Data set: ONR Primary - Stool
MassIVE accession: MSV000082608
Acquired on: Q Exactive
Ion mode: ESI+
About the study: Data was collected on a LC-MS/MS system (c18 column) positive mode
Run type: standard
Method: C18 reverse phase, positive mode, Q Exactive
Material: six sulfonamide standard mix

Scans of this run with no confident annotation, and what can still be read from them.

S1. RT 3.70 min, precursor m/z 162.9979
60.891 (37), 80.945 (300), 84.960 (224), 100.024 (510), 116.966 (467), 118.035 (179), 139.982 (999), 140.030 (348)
Reads as inorganic or metal-containing ion. Confidence 0.80.

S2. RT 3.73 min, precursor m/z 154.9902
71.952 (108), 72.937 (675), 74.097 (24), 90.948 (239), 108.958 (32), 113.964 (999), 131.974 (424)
Reads as inorganic or metal-containing ion. Confidence 0.80.

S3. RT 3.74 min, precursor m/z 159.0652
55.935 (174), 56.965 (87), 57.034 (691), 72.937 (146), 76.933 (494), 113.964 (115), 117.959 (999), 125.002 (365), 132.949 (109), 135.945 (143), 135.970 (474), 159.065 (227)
Best ion formula, uncertain: C7H11O4+. This scan alone may not settle the call.

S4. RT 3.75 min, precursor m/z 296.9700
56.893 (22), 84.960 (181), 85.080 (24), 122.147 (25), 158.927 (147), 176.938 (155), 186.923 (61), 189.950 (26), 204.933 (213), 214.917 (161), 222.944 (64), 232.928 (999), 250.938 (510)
Reads as inorganic or metal-containing ion. Confidence 0.80.

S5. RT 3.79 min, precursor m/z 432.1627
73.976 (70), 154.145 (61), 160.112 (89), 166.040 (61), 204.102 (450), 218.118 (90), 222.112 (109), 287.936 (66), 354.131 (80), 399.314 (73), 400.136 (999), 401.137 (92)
C20H27NNaO8+; most likely C20H27NO8 as [M+Na]+. No structure assigned. This ion alone may not settle the call. Confidence 0.78.
Annotated peaks: 160.112 C11H14N+; 204.102 C12H14NO2+; 218.118 C13H16NO2+; 222.112 C12H16NO3+; 354.131 C18H21NNaO5+; 400.136 C19H23NNaO7+

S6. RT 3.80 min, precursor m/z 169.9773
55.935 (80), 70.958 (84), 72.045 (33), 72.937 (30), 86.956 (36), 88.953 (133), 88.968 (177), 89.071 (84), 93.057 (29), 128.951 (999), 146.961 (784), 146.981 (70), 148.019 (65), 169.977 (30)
Reads as inorganic or metal-containing ion. Confidence 0.80.

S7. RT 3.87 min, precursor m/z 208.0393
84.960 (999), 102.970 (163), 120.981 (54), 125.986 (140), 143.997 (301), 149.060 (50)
Probably not a sample metabolite as such: calcium adduct ion, CaC7H10N3O2+. Confidence 0.80.

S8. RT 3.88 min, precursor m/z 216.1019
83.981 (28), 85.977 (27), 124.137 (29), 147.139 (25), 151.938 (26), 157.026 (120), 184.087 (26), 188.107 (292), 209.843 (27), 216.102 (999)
Best ion formula, uncertain: C13H14NO2+. This scan alone may not settle the call. Confidence 0.86.
Annotated peaks: 188.107 C12H14NO+; 216.102 C13H14NO2+ (precursor)

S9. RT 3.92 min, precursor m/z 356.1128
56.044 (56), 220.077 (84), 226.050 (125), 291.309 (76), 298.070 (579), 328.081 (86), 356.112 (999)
Losses from the precursor: C2H4 to 328.081. Tentative formulas, best first: C19H18NO6+ (64% of fragment height). If right, neutral C19H17NO6, [M+H]+. Assuming C19H18NO6+: fragments: 328.081 C17H14NO6+, 298.070 C16H12NO5+, 226.050 C13H8NO3+.

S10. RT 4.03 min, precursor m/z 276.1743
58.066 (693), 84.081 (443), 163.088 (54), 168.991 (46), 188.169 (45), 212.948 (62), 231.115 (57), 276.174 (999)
Tentatively cyclobenzaprine, CN(C)CCC=C1c2ccccc2C=Cc2ccccc21 (C20H21N, [M+H]+). Likely class: Dibenzocycloheptenes. Confidence 0.54.
Annotated peaks: 58.066 C3H8N+; 84.081 C5H10N+; 276.174 C20H22N+ (precursor)
Ranked candidates: cyclobenzaprine, CN(C)CCC=C1c2ccccc2C=Cc2ccccc21 as [M+H]+ 0.54; E-10-Hydroxyamitriptyline, CN(C)CCC=C1c2ccccc2CC(O)c2ccccc21 as [M+H-H2O]+ 0.12; not listed 0.34

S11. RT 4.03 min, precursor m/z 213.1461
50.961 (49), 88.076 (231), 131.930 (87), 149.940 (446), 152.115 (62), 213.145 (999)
Reads as inorganic or metal-containing ion. This scan alone may not settle the call. Confidence 0.78.

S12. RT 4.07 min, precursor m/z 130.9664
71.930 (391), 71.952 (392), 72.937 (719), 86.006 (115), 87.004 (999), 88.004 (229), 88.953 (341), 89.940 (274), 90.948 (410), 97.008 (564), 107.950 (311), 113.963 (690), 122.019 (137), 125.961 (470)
Probably not a sample metabolite as such: iron adduct ion, FeC2H5NO2+. Confidence 0.97.

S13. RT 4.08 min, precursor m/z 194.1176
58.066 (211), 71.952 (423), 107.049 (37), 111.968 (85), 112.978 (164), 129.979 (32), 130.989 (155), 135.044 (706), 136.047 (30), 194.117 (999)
C11H16NO2+; most likely C11H16NO2 as [M]+. No structure assigned. Confidence 0.81.
Annotated peaks: 58.066 C3H8N+; 107.049 C7H7O+; 135.044 C8H7O2+; 194.117 C11H16NO2+ (precursor)
Ranked candidates for C11H16NO2 [M]+: (4-carboxyphenyl)methyl-trimethylazanium, C[N+](C)(C)Cc1ccc(C(=O)O)cc1 0.48; (3-carboxyphenyl)methyl-trimethylazanium, C[N+](C)(C)Cc1cccc(C(=O)O)c1 0.03; not listed 0.49

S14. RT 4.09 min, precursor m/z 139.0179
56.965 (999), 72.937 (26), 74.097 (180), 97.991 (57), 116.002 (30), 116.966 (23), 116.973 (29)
Reads as inorganic or metal-containing ion. Confidence 0.80.

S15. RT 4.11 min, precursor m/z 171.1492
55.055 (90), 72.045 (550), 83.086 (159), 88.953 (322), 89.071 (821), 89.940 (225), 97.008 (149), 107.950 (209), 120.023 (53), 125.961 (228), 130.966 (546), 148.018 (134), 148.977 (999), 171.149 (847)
Best ion formula, uncertain: C9H19N2O+. Some main peaks are unassigned, so the spectrum may be mixed.

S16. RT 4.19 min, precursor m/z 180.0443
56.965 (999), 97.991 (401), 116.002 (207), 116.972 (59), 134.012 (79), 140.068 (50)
Probably not a sample metabolite as such: calcium adduct ion, CaC6H10N3O+. Confidence 0.90.

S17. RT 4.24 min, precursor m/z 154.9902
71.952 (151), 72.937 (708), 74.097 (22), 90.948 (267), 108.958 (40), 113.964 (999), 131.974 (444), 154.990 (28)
Reads as inorganic or metal-containing ion. Confidence 0.80.

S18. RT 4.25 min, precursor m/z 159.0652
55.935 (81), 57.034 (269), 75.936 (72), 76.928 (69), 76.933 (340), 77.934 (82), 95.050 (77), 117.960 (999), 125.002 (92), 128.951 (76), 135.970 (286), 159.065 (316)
Reads as inorganic or metal-containing ion. Confidence 0.80.

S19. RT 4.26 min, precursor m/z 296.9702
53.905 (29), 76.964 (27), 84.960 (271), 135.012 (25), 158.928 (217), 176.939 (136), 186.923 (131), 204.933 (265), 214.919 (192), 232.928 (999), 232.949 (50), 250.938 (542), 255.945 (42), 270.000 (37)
Reads as inorganic or metal-containing ion. Confidence 0.80.

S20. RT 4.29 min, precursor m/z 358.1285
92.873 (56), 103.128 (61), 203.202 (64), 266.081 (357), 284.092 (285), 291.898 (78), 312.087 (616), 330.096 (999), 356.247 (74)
C19H20NO6+; most likely C19H19NO6 as [M+H]+. No structure assigned. Confidence 0.86.
Annotated peaks: 266.081 C16H12NO3+; 284.092 C16H14NO4+; 312.087 C17H14NO5+; 330.096 C17H16NO6+
Ranked candidates for C19H19NO6 [M+H]+: CCOC(=O)c1cn2c(cc1=O)-c1cc3c(cc1CC2)OCC(O)CO3 0.10; not listed 0.90

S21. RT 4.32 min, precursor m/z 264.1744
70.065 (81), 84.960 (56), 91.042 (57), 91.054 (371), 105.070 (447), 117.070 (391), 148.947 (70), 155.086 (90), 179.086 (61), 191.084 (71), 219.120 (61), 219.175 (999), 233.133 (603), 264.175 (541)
The ion is C19H22N+. Likely class: Dibenzocycloheptenes. Confidence 1.00.
Annotated peaks: 70.065 C4H8N+; 91.054 C7H7+; 105.070 C8H9+; 117.070 C9H9+; 155.086 C12H11+; 179.086 C14H11+; 233.133 C18H17+; 264.175 C19H22N+ (precursor)

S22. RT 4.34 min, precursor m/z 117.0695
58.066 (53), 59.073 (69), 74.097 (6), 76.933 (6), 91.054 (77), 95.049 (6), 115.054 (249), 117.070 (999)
The ion is C9H9+.

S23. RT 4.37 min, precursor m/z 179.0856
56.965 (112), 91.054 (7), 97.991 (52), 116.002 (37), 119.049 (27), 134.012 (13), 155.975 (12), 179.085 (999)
Best ion formula, uncertain: C14H11+. Possibly formed in the source.

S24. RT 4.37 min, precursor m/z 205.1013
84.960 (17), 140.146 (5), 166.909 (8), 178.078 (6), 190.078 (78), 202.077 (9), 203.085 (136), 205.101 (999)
Best ion formula, uncertain: C16H13+.

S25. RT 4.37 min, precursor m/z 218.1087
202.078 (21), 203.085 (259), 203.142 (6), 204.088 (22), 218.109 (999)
Tentative formulas, best first: C12H13FN3+ (69% of fragment height). If right, neutral C12H12FN3, [M+H]+.

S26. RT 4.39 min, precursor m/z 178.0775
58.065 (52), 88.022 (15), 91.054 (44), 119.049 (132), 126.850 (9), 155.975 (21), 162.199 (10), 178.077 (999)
Not annotated.

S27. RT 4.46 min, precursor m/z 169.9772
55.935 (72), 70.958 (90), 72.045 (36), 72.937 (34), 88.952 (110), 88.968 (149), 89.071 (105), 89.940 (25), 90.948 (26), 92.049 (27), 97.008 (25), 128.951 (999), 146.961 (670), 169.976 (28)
Reads as inorganic or metal-containing ion. Confidence 0.80.

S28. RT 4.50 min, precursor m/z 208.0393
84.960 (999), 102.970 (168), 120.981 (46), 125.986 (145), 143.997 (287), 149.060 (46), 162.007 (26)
Probably not a sample metabolite as such: calcium adduct ion, CaC7H10N3O2+. Confidence 0.80.

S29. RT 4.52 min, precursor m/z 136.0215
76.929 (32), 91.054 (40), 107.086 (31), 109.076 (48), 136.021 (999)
Best ion formula, uncertain: C7H6NS+.
